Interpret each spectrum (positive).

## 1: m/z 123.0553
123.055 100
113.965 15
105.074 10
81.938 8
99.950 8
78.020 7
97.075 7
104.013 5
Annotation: Best ion formula, uncertain: C6H7N2O+. A better scan would help confirm this. Retention 3.3 min.

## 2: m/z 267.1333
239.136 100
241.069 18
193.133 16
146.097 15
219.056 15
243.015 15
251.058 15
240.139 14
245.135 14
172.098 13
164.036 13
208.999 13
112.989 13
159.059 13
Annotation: Neutral losses: C2H2O3 to 193.133. Low-mass fragments fit 146.097 C10H12N+. Retention 3.0 min.

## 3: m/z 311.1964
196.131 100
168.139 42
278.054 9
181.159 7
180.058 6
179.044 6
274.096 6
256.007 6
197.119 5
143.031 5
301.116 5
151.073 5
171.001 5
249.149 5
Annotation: Likely formula C16H26N2O4 ([M+H]+, ion C16H27N2O4+). A better scan would help confirm this. Retention 3.6 min.
Assigned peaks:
  168.139 C10H18NO+
  181.159 C12H21O+
  196.131 C11H18NO2+
  249.149 C15H21O3+ loss of CH6N2O

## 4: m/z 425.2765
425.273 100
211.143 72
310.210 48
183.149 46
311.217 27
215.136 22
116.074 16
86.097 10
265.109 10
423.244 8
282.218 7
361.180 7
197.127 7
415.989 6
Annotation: Best ion formula, uncertain: C21H37N4O5+. A better scan would help confirm this. Retention 2.9 min.
Assigned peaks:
  86.097 C5H12N+
  183.149 C10H19N2O+
  197.127 C10H17N2O2+
  211.143 C11H19N2O2+
  265.109 C14H17O5+
  282.218 C15H28N3O2+
  310.210 C16H28N3O3+
  425.273 precursor

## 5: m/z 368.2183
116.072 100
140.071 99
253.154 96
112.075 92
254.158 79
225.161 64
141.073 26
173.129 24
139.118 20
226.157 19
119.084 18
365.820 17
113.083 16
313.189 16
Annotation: Low-mass fragments fit 116.072 C5H10NO2+. Candidate ion formulas, none certain: C18H30N3O5+ 0.11. Retention 3.0 min.

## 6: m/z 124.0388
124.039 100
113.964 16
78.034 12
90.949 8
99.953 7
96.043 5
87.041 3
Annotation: Best ion formula, uncertain: C6H6NO2+. A better scan would help confirm this. Retention 3.4 min.

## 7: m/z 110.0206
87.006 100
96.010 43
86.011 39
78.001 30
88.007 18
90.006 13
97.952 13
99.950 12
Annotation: No confident match or formula. Retention 3.2 min.

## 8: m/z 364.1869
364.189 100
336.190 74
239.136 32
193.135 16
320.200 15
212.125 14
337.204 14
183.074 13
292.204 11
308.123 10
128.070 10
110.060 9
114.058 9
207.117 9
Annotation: Best ion formula, uncertain: C18H26N3O5+. A better scan would help confirm this. Retention 3.6 min.
Assigned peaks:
  110.060 C6H8NO+
  128.070 C6H10NO2+
  193.135 C11H17N2O+
  207.117 C16H15+
  212.125 C6H18N3O5+
  239.136 C12H19N2O3+
  292.204 C16H26N3O2+ loss of C2O3
  308.123 C14H18N3O5+ loss of C4H8
  320.200 C17H26N3O3+ loss of CO2
  336.190 C17H26N3O4+ loss of CO
  364.189 precursor

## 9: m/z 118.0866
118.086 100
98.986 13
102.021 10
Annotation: Best ion formula, uncertain: C5H12NO2+. A better scan would help confirm this. Retention 3.4 min.

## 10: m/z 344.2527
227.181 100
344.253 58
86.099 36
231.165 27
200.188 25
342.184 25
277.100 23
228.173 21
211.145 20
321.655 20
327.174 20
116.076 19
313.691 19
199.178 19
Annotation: Best ion formula, uncertain: C17H34N3O4+. A better scan would help confirm this. Much of the strong signal is not assigned to this ion. Retention 2.9 min.

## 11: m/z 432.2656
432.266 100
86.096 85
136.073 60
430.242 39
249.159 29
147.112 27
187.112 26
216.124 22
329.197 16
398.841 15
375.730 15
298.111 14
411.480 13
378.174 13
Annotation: Low-mass fragments fit 86.096 C5H12N+. Commonly read as 86.096 (leucine or isoleucine immonium), though other structures fit. Retention 3.1 min.

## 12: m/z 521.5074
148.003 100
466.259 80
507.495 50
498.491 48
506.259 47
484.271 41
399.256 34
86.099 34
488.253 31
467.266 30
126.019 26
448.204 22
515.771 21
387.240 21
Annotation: Low-mass fragments fit 126.019 C5H4NO3+. Retention 3.5 min.

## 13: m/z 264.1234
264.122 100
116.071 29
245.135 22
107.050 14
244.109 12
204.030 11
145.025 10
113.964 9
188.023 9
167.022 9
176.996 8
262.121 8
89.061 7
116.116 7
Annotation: Likely formula C14H17NO4 ([M+H]+, ion C14H18NO4+). Retention 2.8 min.

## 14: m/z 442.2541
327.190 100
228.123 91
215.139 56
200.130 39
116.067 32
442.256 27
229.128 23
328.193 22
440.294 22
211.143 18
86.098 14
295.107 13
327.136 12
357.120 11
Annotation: [M+H]+ of C21H35N3O7; a weak lead is COC(=O)CCC(=O)NC(CC(C)C)C(=O)NC(C(=O)N1CCCC1C(=O)O)C(C)C or something close to it. Retention 3.4 min.
Assigned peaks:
  200.130 C10H18NO3+
  211.143 C11H19N2O2+
  215.139 C10H19N2O3+
  228.123 C11H18NO4+
  327.190 C16H27N2O5+
  442.256 precursor
Possible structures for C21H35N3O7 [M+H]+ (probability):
  COC(=O)CCC(=O)NC(CC(C)C)C(=O)NC(C(=O)N1CCCC1C(=O)O)C(C)C (0.11)
  CC(C)CC(NC(=O)CCCC(=O)O)C(=O)NC(C(=O)N1CCCC1C(=O)O)C(C)C (in silico) (0.03)
  something else (0.86)

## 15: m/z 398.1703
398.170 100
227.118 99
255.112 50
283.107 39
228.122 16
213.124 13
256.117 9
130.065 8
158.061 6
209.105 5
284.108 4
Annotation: Likely formula C21H23N3O5 ([M+H]+, ion C21H24N3O5+). Retention 3.5 min.
Assigned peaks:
  130.065 C9H8N+
  158.061 C10H8NO+
  213.124 C10H17N2O3+
  227.118 C14H15N2O+
  255.112 C15H15N2O2+
  283.107 C16H15N2O3+
  398.170 precursor
Possible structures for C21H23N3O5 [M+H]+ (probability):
  O=C(Cc1c[nH]c2ccccc12)C(=O)N1CCCC1C(=O)N1CCCC1C(=O)O (in silico) (0.21)
  something else (0.79)

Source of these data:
Organism: Mus musculus
Acquired on: maXis
Run details: time: 11 months; genotype: wild type; antibiotics: none; health: NASH, obesity, HCC; method: reverse phase C18, ESI positive, maXis Impact HD; extract: ethanol-water (9:1); material: feces; treatment: high-fat diet; strain: C57Bl/6
Project: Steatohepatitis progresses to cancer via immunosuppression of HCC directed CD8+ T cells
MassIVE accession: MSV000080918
